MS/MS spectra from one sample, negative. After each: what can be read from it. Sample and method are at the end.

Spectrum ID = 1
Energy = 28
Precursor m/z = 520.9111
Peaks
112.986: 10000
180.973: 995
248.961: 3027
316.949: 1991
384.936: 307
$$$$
Likely inorganic or metal-containing ion. (p = 0.80). tR 732 s.

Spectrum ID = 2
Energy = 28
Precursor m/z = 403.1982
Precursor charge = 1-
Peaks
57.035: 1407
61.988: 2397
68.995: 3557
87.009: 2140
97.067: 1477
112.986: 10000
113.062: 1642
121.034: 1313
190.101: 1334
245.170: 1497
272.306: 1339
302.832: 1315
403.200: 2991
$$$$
Small ions: 113.062 C6H9O2-, 87.009 C3H3O3-, 57.035 C3H5O-. The spectrum may be mixed. tR 766 s.

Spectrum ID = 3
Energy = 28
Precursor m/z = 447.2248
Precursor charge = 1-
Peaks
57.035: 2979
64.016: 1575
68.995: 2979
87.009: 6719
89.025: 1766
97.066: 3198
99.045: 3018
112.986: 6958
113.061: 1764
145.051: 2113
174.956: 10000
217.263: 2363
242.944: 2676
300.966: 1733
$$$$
Tentative composition C21H35O10-. Another ion of the same compound would help confirm this. Some main peaks are unassigned, so the spectrum may be mixed. The spectrum may be mixed. tR 739 s.

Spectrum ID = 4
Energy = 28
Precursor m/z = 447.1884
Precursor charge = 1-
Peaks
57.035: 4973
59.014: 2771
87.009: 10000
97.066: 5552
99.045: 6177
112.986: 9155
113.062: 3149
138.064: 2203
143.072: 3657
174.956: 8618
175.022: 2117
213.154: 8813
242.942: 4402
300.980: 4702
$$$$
Small ions: 143.072 C7H11O3-, 113.062 C6H9O2-, 99.045 C5H7O2-, 97.066 C6H9O-, 87.009 C3H3O3-, 59.014 C2H3O2-, 57.035 C3H5O-. The spectrum may be mixed. tR 733 s.

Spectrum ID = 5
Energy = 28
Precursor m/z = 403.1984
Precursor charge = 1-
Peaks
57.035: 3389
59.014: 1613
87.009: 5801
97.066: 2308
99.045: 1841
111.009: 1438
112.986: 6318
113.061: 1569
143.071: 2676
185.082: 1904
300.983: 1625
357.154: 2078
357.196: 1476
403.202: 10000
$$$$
Small ions: 143.071 C7H11O3-, 113.061 C6H9O2-, 111.009 C5H3O3-, 99.045 C5H7O2-, 97.066 C6H9O-, 87.009 C3H3O3-, 59.014 C2H3O2-, 57.035 C3H5O-. The spectrum may be mixed. tR 737 s.

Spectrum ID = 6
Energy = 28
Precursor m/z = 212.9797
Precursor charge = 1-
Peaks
118.924: 1027
168.990: 10000 = C3F7-
169.088: 305
$$$$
Tentatively PFBA, O=C(O)C(F)(F)C(F)(F)C(F)(F)F (C4HF7O2, [M-H]-). Class: Alkyl halides. (p = 0.57). tR 771 s.
Possible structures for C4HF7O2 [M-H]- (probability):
- PFBA, O=C(O)C(F)(F)C(F)(F)C(F)(F)F 0.57
- none of these 0.43

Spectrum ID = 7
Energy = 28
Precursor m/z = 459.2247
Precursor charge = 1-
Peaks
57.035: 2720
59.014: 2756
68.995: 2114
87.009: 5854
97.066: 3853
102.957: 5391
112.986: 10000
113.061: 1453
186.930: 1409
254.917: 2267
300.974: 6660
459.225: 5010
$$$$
Tentative composition C22H35O10-. The call may need more than this one scan. Some main peaks are unassigned, so the spectrum may be mixed. The spectrum may be mixed. tR 735 s.

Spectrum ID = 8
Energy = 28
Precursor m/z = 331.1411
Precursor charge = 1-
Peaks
57.035: 3253 = C3H5O-
59.014: 5733 = C2H3O2-
87.009: 10000 = C3H3O3-
89.024: 2803 = C3H5O3-
97.067: 2048 = C6H9O-
99.046: 4438 = C5H7O2-
112.986: 4026
113.061: 2813 = C6H9O2-
133.889: 2353
139.076: 2516 = C8H11O2-
143.072: 2197 = C7H11O3-
267.124: 3335 = C14H19O5-
300.977: 3755
331.140: 4769 = C15H23O8- precursor
$$$$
Ion formula C15H23O8-; adduct and structure open. This scan alone may not settle the call. (p = 0.95). tR 738 s.

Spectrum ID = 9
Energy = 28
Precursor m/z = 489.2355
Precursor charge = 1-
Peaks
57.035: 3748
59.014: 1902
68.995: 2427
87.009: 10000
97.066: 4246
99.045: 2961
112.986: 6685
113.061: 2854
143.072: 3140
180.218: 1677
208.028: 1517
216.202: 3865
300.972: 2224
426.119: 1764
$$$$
Small ions: 143.072 C7H11O3-, 113.061 C6H9O2-, 99.045 C5H7O2-, 97.066 C6H9O-, 87.009 C3H3O3-, 59.014 C2H3O2-, 57.035 C3H5O-. The spectrum may be mixed. tR 734 s.

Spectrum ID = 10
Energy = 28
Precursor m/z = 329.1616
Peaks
57.035: 1042 = C3H5O-
59.014: 1256 = C2H3O2-
61.988: 598
69.056: 552
87.009: 4819 = C3H3O3-
97.066: 634 = C6H9O-
101.071: 571
143.071: 3906 = C7H11O3-
146.924: 621
215.878: 990
241.145: 591 = C13H21O4-
260.874: 682
321.335: 582
329.162: 10000 = C16H25O7- precursor
$$$$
Tentative composition C16H25O7-. This scan alone may not settle the call. (p = 0.88). tR 741 s.

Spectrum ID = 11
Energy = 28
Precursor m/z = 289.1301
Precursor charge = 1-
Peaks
57.035: 3455 = C3H5O-
58.006: 1062
59.014: 3252 = C2H3O2-
71.013: 1221 = C3H3O2-
73.029: 1296 = C3H5O2-
87.009: 5073 = C3H3O3-
97.066: 2452 = C6H9O-
99.045: 1671 = C5H7O2-
113.061: 1382 = C6H9O2-
115.040: 1182 = C5H7O3-
185.082: 2054 = C9H13O4-
229.073: 1212 = C10H13O6-
243.090: 1047
289.129: 10000 = C13H21O7- precursor
$$$$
Tentative composition C13H21O7-. (p = 0.73). tR 736 s.

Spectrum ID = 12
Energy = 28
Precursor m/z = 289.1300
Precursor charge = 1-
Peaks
50.911: 1707
57.035: 5576 = C3H5O-
59.014: 3882 = C2H3O2-
59.985: 2163
68.995: 2227
87.009: 8501 = C3H3O3-
97.066: 3328 = C6H9O-
112.986: 9937
113.061: 3223 = C6H9O2-
139.076: 3440
158.978: 2517
174.956: 3008
185.081: 3494 = C9H13O4-
289.128: 10000 = C13H21O7- precursor
$$$$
Tentative composition C13H21O7-. Another ion of the same compound would help confirm this. (p = 0.80). tR 768 s.

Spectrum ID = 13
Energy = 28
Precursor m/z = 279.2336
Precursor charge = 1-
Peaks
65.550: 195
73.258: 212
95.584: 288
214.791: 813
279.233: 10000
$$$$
Tentative composition C18H31O2-. This scan alone may not settle the call. tR 754 s.

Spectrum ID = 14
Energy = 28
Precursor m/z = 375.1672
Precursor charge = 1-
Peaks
57.035: 2668 = C3H5O-
59.014: 1602 = C2H3O2-
87.009: 7061 = C3H3O3-
97.066: 3047 = C6H9O-
99.045: 2147 = C5H7O2-
102.957: 10000
112.986: 2028
143.072: 4468 = C7H11O3-
170.944: 1244
185.082: 2449 = C9H13O4-
215.245: 2603
238.932: 2294
299.151: 2234 = C15H23O6-
329.161: 7109 = C16H25O7-
$$$$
Tentative composition C17H27O9-. Another ion of the same compound would help confirm this. (p = 0.85) The spectrum may be mixed. tR 734 s.

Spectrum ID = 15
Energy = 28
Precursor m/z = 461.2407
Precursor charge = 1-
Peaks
57.035: 3196 = C3H5O-
59.014: 3359 = C2H3O2-
68.995: 3132
87.009: 7163 = C3H3O3-
97.066: 7686 = C6H9O-
99.045: 7036 = C5H7O2-
104.954: 4202
111.046: 2532
112.986: 8276
113.061: 5278 = C6H9O2-
217.049: 4316
300.973: 2517
414.023: 2566
461.240: 10000 = C22H37O10- precursor
$$$$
Tentative composition C22H37O10-. This scan alone may not settle the call. (p = 0.82) The spectrum may be mixed. tR 733 s.

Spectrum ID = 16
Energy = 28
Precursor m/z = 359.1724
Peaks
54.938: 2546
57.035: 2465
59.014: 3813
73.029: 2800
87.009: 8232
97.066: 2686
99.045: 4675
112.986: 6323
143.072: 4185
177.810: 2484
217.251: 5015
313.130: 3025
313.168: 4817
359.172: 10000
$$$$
Neutral losses: CH2O2 to 313.168, C2H6O to 313.130. Small ions: 143.072 C7H11O3-, 99.045 C5H7O2-, 97.066 C6H9O-, 87.009 C3H3O3-, 73.029 C3H5O2-, 59.014 C2H3O2-, 57.035 C3H5O-. The spectrum may be mixed. tR 743 s.

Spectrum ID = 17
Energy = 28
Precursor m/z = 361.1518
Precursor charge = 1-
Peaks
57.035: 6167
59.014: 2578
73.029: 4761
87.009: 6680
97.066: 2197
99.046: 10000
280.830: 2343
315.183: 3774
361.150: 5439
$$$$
Tentative formulas, best first: C16H25O9- (67% of fragment height). If C16H25O9-: fragments: 99.046 C5H7O2-, 97.066 C6H9O-, 87.009 C3H3O3-, 73.029 C3H5O2-, 59.014 C2H3O2-, 57.035 C3H5O-. tR 737 s.

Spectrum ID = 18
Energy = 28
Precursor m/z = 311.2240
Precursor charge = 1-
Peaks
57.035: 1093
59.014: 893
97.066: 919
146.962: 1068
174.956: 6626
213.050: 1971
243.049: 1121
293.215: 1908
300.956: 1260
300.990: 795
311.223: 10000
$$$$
Tentative composition C18H31O4-. The spectrum may be mixed. tR 732 s.

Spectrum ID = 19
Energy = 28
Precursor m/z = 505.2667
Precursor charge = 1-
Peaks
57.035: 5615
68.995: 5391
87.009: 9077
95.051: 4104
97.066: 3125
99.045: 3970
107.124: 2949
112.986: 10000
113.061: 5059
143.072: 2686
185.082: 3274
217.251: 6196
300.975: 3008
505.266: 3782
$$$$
Small ions: 143.072 C7H11O3-, 113.061 C6H9O2-, 99.045 C5H7O2-, 97.066 C6H9O-, 95.051 C6H7O-, 87.009 C3H3O3-, 57.035 C3H5O-. The spectrum may be mixed. tR 734 s.

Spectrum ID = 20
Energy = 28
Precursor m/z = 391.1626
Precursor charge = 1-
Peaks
57.035: 6167 = C3H5O-
61.988: 3828
73.029: 3809 = C3H5O2-
87.009: 8340 = C3H3O3-
97.066: 3359 = C6H9O-
99.045: 3088 = C5H7O2-
102.957: 4995
113.061: 2974 = C6H9O2-
143.072: 5640 = C7H11O3-
186.930: 6831
217.248: 5679
254.916: 6162
345.156: 10000 = C16H25O8-
$$$$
Tentative composition C17H27O10-. Another ion of the same compound would help confirm this. (p = 0.62) The spectrum may be mixed. tR 737 s.

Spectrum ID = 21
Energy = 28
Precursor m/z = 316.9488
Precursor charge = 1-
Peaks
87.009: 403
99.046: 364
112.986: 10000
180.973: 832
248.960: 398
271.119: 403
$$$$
Reads as salt cluster ion (C5HO6F6Na2-). (p = 0.95). tR 735 s.

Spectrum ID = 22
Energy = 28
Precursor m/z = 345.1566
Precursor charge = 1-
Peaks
57.035: 924 = C3H5O-
59.014: 1146 = C2H3O2-
73.029: 646 = C3H5O2-
87.009: 3979 = C3H3O3-
97.067: 1086 = C6H9O-
112.987: 917
113.061: 1140 = C6H9O2-
143.072: 1394 = C7H11O3-
159.067: 721 = C7H11O4-
213.146: 607
219.813: 816
299.152: 911
327.144: 764 = C16H23O7-
345.156: 10000 = C16H25O8- precursor
$$$$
Tentative composition C16H25O8-. This scan alone may not settle the call. (p = 0.78). tR 739 s.

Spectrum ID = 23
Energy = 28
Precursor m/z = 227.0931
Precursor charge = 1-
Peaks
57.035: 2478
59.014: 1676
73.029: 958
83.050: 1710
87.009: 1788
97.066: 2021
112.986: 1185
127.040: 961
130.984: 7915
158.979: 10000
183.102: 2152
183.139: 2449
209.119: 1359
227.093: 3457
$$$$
Tentative composition C11H15O5-. Some main peaks are unassigned, so the spectrum may be mixed. The spectrum may be mixed. tR 742 s.

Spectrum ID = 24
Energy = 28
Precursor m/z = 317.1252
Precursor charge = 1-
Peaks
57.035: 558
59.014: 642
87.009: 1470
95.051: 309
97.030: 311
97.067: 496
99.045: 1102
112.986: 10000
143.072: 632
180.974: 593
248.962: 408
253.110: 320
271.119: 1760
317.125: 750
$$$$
Ion formula C14H21O8-; adduct and structure open. Another ion of the same compound would help confirm this. Some main peaks are unassigned, so the spectrum may be mixed. The spectrum may be mixed. tR 741 s.

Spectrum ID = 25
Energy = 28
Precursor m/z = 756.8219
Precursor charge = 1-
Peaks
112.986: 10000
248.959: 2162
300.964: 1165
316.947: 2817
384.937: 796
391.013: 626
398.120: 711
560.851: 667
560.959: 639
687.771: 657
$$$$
Reads as salt cluster ion (C11H11O22Na8K2-). (p = 0.86). tR 733 s.

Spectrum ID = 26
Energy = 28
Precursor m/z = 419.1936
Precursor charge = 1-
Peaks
57.035: 6387 = C3H5O-
59.014: 5254 = C2H3O2-
61.988: 7290
87.009: 8574 = C3H3O3-
97.066: 7114 = C6H9O-
99.046: 5693 = C5H7O2-
112.986: 7900
113.061: 6387 = C6H9O2-
137.108: 3752
214.077: 6113
214.101: 10000 = C14H14O2-•
214.987: 4053
300.980: 4028
373.188: 6440 = C18H29O8-
$$$$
Tentative composition C19H31O10-. This scan alone may not settle the call. (p = 0.76). tR 740 s.

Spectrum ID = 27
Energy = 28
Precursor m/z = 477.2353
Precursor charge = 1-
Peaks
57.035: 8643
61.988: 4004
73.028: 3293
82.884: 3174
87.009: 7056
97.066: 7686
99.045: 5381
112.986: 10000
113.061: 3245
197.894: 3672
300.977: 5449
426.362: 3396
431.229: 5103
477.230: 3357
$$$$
Tentative composition C22H37O11-. Another ion of the same compound would help confirm this. tR 738 s.

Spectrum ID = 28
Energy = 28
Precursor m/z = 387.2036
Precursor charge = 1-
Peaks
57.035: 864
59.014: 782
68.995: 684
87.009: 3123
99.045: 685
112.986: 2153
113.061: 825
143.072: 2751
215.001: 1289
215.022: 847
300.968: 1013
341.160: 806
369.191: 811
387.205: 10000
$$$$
Tentative composition C19H31O8-. The spectrum may be mixed. tR 740 s.

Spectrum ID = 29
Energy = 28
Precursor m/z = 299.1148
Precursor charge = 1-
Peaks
57.035: 4523 = C3H5O-
59.014: 7732 = C2H3O2-
73.029: 2290
87.009: 6934 = C3H3O3-
97.066: 2885 = C6H9O-
99.046: 3817 = C5H7O2-
113.061: 2628 = C6H9O2-
127.040: 2400 = C6H7O3-
143.072: 2301 = C7H11O3-
214.048: 8421
231.087: 6088 = C10H15O6-
237.188: 2829
255.197: 2332
299.112: 10000 = C14H19O7- precursor
$$$$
Tentative composition C14H19O7-. The call may need more than this one scan. (p = 0.63) The spectrum may be mixed. tR 737 s.

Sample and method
Organism or sample type: Mus musculus
Instrument: Thermo Q Exactive HF hybrid Orbitrap
Study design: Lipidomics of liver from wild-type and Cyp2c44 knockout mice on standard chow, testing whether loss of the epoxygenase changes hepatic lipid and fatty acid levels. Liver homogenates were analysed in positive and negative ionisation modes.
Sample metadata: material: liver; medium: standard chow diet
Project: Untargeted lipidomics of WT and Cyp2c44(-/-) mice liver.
